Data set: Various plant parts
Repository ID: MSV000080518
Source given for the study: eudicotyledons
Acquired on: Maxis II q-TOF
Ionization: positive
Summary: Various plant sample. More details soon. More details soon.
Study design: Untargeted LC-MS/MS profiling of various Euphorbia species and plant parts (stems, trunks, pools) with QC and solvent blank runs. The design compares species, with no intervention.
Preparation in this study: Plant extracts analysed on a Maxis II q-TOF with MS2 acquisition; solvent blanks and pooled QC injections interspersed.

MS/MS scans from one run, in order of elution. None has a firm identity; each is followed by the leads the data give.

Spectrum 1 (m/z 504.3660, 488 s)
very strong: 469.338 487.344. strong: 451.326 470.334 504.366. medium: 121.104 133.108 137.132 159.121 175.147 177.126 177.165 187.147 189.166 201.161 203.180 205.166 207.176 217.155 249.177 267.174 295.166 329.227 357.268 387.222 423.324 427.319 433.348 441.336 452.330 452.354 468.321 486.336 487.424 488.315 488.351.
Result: Ion formula probably C30H50NO5+.
Peak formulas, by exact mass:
- m/z 137.132 C10H17+
- m/z 175.147 C13H19+
- m/z 177.126 C12H17O+
- m/z 177.165 C13H21+
- m/z 187.147 C14H19+
- m/z 207.176 C14H23O+
- m/z 267.174 C19H23O+
- m/z 423.324 C29H43O2+ (CH7NO3 lost)
- m/z 427.319 C28H43O3+ (C2H7NO2 lost)
- m/z 441.336 C29H45O3+ (CH5NO2 lost)
- m/z 487.344 C30H47O5+ (NH3 lost)
- m/z 504.366 C30H50NO5+ (precursor)

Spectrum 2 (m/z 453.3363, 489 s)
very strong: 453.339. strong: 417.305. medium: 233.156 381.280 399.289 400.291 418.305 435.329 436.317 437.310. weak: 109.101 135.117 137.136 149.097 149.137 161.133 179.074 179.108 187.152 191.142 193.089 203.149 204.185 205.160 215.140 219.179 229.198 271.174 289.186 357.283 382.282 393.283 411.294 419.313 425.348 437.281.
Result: Ion formula probably C30H45O3+.

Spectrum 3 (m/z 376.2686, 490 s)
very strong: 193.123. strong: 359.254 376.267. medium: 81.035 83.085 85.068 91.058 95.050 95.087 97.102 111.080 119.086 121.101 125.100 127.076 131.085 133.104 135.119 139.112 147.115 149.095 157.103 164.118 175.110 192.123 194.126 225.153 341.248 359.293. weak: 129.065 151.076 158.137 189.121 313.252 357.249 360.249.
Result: Small ions: 97.102 C7H13+, 95.087 C7H11+, 83.085 C6H11+. No confident formula. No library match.

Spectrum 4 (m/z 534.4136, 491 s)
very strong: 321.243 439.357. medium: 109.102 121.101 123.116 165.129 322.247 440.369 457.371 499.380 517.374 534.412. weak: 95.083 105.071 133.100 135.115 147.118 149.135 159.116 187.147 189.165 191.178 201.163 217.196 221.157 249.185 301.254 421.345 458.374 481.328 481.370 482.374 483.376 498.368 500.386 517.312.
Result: Ion formula probably C32H56NO5+. A better scan would help confirm this.
Peak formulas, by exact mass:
- m/z 109.102 C8H13+
- m/z 147.118 C11H15+
- m/z 165.129 C11H17O+
- m/z 321.243 C20H33O3+
- m/z 421.345 C30H45O+
- m/z 439.357 C30H47O2+ (C2H9NO3 lost)
- m/z 440.369 C26H50NO4+ (C6H6O lost)
- m/z 457.371 C30H49O3+ (C2H7NO2 lost)
- m/z 499.380 C32H51O4+ (H2O + NH3 lost)
- m/z 534.412 C32H56NO5+ (precursor)

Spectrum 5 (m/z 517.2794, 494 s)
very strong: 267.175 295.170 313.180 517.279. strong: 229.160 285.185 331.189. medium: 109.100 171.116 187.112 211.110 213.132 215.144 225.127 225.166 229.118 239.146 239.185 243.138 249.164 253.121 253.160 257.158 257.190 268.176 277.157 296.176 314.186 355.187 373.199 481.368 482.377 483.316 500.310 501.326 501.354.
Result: Likely formula C29H40O8 ([M+H]+, ion C29H41O8+). Likely class: Prenol lipids.
Peak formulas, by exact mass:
- m/z 109.100 C8H13+
- m/z 171.116 C13H15+
- m/z 187.112 C13H15O+
- m/z 211.110 C15H15O+
- m/z 215.144 C15H19O+
- m/z 225.127 C16H17O+
- m/z 229.160 C16H21O+
- m/z 239.146 C10H23O6+
- m/z 243.138 C16H19O2+
- m/z 249.164 C19H21+
- m/z 253.121 C17H17O2+
- m/z 253.160 C18H21O+
- m/z 257.190 C18H25O+
- m/z 267.175 C19H23O+
- m/z 277.157 C20H21O+
- m/z 285.185 C19H25O2+
- m/z 295.170 C20H23O2+
- m/z 313.180 C20H25O3+
- m/z 331.189 C20H27O4+
- m/z 355.187 C22H27O4+
- m/z 373.199 C22H29O5+
- m/z 517.279 C29H41O8+ (precursor)

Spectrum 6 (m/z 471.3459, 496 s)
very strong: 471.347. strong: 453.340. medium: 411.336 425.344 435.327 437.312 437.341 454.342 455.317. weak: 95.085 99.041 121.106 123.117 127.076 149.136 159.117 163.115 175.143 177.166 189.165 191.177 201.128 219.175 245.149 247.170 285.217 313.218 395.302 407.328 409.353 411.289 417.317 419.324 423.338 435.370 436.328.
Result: Likely formula C30H46O4 ([M+H]+, ion C30H47O4+). A better scan would help confirm this.
Peak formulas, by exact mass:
- m/z 95.085 C7H11+
- m/z 127.076 C7H11O2+
- m/z 159.117 C12H15+
- m/z 201.128 C14H17O+
- m/z 219.175 C15H23O+
- m/z 247.170 C16H23O2+
- m/z 313.218 C21H29O2+
- m/z 407.328 C29H43O+ (CH2O2 + H2O lost)
- m/z 411.289 C27H39O3+ (C3H8O lost)
- m/z 417.317 C30H41O+ (3 H2O lost)
- m/z 425.344 C29H45O2+ (CH2O2 lost)
- m/z 435.327 C30H43O2+ (2 H2O lost)
- m/z 453.340 C30H45O3+ (H2O lost)
- m/z 455.317 C29H43O4+ (CH4 lost)
- m/z 471.347 C30H47O4+ (precursor)

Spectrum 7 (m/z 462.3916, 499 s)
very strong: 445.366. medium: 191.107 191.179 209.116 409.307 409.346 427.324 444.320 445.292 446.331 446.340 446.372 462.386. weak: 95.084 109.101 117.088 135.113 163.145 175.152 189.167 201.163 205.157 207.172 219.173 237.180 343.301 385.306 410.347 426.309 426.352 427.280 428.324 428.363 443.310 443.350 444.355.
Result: Likely formula C29H48O3 ([M+NH4]+, ion C29H52NO3+). A better scan would help confirm this.
Peak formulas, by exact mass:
- m/z 95.084 C7H11+
- m/z 191.107 C12H15O2+
- m/z 209.116 C12H17O3+
- m/z 219.173 C15H23O+
- m/z 385.306 C26H41O2+ (C3H11NO lost)
- m/z 409.346 C29H45O+ (2 H2O + NH3 lost)
- m/z 445.366 C29H49O3+ (NH3 lost)

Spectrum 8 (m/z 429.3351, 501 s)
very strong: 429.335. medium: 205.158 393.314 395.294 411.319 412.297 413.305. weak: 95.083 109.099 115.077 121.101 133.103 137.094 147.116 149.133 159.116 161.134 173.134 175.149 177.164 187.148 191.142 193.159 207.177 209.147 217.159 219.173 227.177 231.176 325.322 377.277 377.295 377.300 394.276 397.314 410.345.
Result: Ion formula probably C28H45O3+.
Peak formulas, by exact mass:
- m/z 133.103 C10H13+
- m/z 147.116 C11H15+
- m/z 159.116 C12H15+
- m/z 173.134 C13H17+
- m/z 175.149 C13H19+
- m/z 177.164 C13H21+
- m/z 187.148 C14H19+
- m/z 191.142 C13H19O+
- m/z 193.159 C13H21O+
- m/z 205.158 C14H21O+
- m/z 217.159 C15H21O+
- m/z 219.173 C15H23O+
- m/z 227.177 C17H23+
- m/z 231.176 C16H23O+
- m/z 377.300 C24H41O3+ (C4H4 lost)
- m/z 393.314 C28H41O+ (2 H2O lost)
- m/z 395.294 C27H39O2+ (CH6O lost)
- m/z 397.314 C27H41O2+ (CH4O lost)
- m/z 413.305 C27H41O3+ (CH4 lost)
- m/z 429.335 C28H45O3+ (precursor)

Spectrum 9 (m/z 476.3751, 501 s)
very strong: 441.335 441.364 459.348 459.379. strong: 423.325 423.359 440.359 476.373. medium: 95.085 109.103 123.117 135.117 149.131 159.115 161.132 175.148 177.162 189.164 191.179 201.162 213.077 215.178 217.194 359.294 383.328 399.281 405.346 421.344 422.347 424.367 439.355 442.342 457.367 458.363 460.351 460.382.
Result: Ion formula probably C29H50NO4+. A better scan would help confirm this.
Peak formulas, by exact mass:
- m/z 95.085 C7H11+
- m/z 109.103 C8H13+
- m/z 159.115 C12H15+
- m/z 175.148 C13H19+
- m/z 177.162 C13H21+
- m/z 201.162 C15H21+
- m/z 215.178 C16H23+
- m/z 217.194 C16H25+
- m/z 359.294 C24H39O2+
- m/z 383.328 C27H43O+ (C2H7NO3 lost)
- m/z 423.325 C29H43O2+ (2 H2O + NH3 lost)
- m/z 441.335 C29H45O3+ (H2O + NH3 lost)
- m/z 458.363 C29H48NO3+ (H2O lost)
- m/z 459.348 C29H47O4+ (NH3 lost)
- m/z 476.373 C29H50NO4+ (precursor)

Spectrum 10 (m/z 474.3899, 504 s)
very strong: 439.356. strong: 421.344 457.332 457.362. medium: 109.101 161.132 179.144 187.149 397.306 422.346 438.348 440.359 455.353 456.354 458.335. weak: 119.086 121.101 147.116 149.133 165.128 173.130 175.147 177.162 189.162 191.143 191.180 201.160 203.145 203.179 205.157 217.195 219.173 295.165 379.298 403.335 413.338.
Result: Likely formula C30H48O3 ([M+NH4]+, ion C30H52NO3+). A better scan would help confirm this.
Peak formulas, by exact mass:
- m/z 109.101 C8H13+
- m/z 119.086 C9H11+
- m/z 175.147 C13H19+
- m/z 179.144 C12H19O+
- m/z 187.149 C14H19+
- m/z 205.157 C14H21O+
- m/z 217.195 C16H25+
- m/z 219.173 C15H23O+
- m/z 397.306 C27H41O2+ (C3H11NO lost)
- m/z 403.335 C30H43+ (H9NO3 lost)
- m/z 421.344 C30H45O+ (2 H2O + NH3 lost)
- m/z 439.356 C30H47O2+ (H2O + NH3 lost)
- m/z 457.362 C30H49O3+ (NH3 lost)

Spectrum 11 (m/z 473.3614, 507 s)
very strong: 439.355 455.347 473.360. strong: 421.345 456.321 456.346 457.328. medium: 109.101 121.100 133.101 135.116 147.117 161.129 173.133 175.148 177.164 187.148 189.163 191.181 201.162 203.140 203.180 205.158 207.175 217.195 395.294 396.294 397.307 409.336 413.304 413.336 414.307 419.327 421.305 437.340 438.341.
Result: Composition C30H49O4+; not identified further.
Peak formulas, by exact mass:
- m/z 109.101 C8H13+
- m/z 133.101 C10H13+
- m/z 147.117 C11H15+
- m/z 173.133 C13H17+
- m/z 175.148 C13H19+
- m/z 177.164 C13H21+
- m/z 187.148 C14H19+
- m/z 201.162 C15H21+
- m/z 205.158 C14H21O+
- m/z 207.175 C14H23O+
- m/z 217.195 C16H25+
- m/z 395.294 C27H39O2+ (C3H10O2 lost)
- m/z 397.307 C27H41O2+ (C3H8O2 lost)
- m/z 413.304 C27H41O3+ (C3H8O lost)
- m/z 413.336 C28H45O2+ (C2H4O2 lost)
- m/z 419.327 C30H43O+ (3 H2O lost)
- m/z 421.305 C29H41O2+ (CH8O2 lost)
- m/z 437.340 C30H45O2+ (2 H2O lost)
- m/z 455.347 C30H47O3+ (H2O lost)
- m/z 457.328 C29H45O4+ (CH4 lost)
- m/z 473.360 C30H49O4+ (precursor)

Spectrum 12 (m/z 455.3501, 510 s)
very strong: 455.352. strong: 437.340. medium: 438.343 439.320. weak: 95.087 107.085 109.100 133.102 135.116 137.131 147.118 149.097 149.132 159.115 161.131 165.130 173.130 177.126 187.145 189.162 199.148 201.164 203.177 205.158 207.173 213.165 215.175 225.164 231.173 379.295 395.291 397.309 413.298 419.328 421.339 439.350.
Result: Likely formula C30H46O3 ([M+H]+, ion C30H47O3+).
Peak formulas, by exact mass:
- m/z 107.085 C8H11+
- m/z 147.118 C11H15+
- m/z 149.097 C10H13O+
- m/z 159.115 C12H15+
- m/z 173.130 C13H17+
- m/z 199.148 C15H19+
- m/z 201.164 C15H21+
- m/z 205.158 C14H21O+
- m/z 207.173 C14H23O+
- m/z 213.165 C16H21+
- m/z 231.173 C16H23O+
- m/z 379.295 C27H39O+ (C3H8O2 lost)
- m/z 395.291 C27H39O2+ (C3H8O lost)
- m/z 397.309 C27H41O2+ (C3H6O lost)
- m/z 419.328 C30H43O+ (2 H2O lost)
- m/z 437.340 C30H45O2+ (H2O lost)
- m/z 439.320 C29H43O3+ (CH4 lost)
- m/z 455.352 C30H47O3+ (precursor)

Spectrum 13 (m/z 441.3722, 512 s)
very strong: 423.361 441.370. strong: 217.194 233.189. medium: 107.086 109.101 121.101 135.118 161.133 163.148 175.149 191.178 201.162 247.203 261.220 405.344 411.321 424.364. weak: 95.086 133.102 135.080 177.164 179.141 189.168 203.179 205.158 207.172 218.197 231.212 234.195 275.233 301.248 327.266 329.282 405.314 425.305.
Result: Likely formula C30H48O2 ([M+H]+, ion C30H49O2+).
Peak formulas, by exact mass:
- m/z 95.086 C7H11+
- m/z 107.086 C8H11+
- m/z 109.101 C8H13+
- m/z 175.149 C13H19+
- m/z 201.162 C15H21+
- m/z 205.158 C14H21O+
- m/z 207.172 C14H23O+
- m/z 217.194 C16H25+
- m/z 233.189 C16H25O+
- m/z 247.203 C17H27O+
- m/z 261.220 C18H29O+
- m/z 327.266 C23H35O+
- m/z 411.321 C28H43O2+ (C2H6 lost)
- m/z 423.361 C30H47O+ (H2O lost)
- m/z 441.370 C30H49O2+ (precursor)

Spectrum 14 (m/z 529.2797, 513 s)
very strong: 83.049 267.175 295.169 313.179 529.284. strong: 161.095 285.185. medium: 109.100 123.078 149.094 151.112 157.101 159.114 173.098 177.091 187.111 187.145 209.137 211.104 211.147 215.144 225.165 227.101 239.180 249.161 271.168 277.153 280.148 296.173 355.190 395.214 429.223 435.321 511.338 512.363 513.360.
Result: Ion formula probably C30H41O8+.
Peak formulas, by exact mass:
- m/z 83.049 C5H7O+
- m/z 109.100 C8H13+
- m/z 151.112 C10H15O+
- m/z 157.101 C12H13+
- m/z 161.095 C11H13O+
- m/z 177.091 C11H13O2+
- m/z 187.111 C13H15O+
- m/z 209.137 C9H21O5+
- m/z 211.147 C16H19+
- m/z 215.144 C15H19O+
- m/z 225.165 C17H21+
- m/z 239.180 C18H23+
- m/z 249.161 C19H21+
- m/z 267.175 C19H23O+
- m/z 271.168 C18H23O2+
- m/z 285.185 C19H25O2+
- m/z 295.169 C20H23O2+
- m/z 313.179 C20H25O3+
- m/z 355.190 C22H27O4+
- m/z 429.223 C25H33O6+
- m/z 529.284 C30H41O8+ (precursor)

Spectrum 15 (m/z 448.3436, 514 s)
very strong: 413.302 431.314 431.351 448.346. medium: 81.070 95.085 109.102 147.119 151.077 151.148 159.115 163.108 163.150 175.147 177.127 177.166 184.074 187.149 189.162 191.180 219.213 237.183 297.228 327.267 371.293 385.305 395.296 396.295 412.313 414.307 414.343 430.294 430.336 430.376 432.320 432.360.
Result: Ion formula probably C27H46NO4+.
Peak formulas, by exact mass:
- m/z 81.070 C6H9+
- m/z 95.085 C7H11+
- m/z 109.102 C8H13+
- m/z 151.148 C11H19+
- m/z 159.115 C12H15+
- m/z 175.147 C13H19+
- m/z 177.127 C12H17O+
- m/z 184.074 C12H10NO+
- m/z 187.149 C14H19+
- m/z 219.213 C16H27+
- m/z 237.183 C15H25O2+
- m/z 327.267 C23H35O+
- m/z 371.293 C25H39O2+ (C2H7NO2 lost)
- m/z 385.305 C26H41O2+ (CH5NO2 lost)
- m/z 395.296 C27H39O2+ (2 H2O + NH3 lost)
- m/z 413.302 C27H41O3+ (H2O + NH3 lost)
- m/z 431.314 C27H43O4+ (NH3 lost)
- m/z 448.346 C27H46NO4+ (precursor)

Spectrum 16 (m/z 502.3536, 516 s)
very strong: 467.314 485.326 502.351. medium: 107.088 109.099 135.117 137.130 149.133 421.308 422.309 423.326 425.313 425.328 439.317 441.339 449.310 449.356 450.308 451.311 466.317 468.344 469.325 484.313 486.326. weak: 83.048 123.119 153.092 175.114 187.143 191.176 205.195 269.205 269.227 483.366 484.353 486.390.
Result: Likely formula C30H44O5 ([M+NH4]+, ion C30H48NO5+).
Peak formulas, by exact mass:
- m/z 83.048 C5H7O+
- m/z 153.092 C9H13O2+
- m/z 205.195 C15H25+
- m/z 269.227 C20H29+
- m/z 421.308 C29H41O2+ (CH7NO3 lost)
- m/z 422.309 C28H40NO2+ (C2H8O3 lost)
- m/z 423.326 C29H43O2+ (CH5NO3 lost)
- m/z 439.317 C29H43O3+ (CH5NO2 lost)
- m/z 441.339 C29H45O3+ (CH3NO2 lost)
- m/z 467.314 C30H43O4+ (H2O + NH3 lost)
- m/z 485.326 C30H45O5+ (NH3 lost)
- m/z 486.326 C29H44NO5+ (CH4 lost)
- m/z 502.351 C30H48NO5+ (precursor)
